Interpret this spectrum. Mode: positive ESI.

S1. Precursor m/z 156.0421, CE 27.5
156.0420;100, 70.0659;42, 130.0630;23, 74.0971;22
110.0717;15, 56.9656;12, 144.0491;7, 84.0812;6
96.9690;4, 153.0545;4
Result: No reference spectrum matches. No confident formula.

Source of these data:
Organism listed for the study: Citrus trifoliata
Mass spectrometer: Q Exactive
Project: Reference metabolome of Citrus trifoliata, several tissues, redundant spectra removed
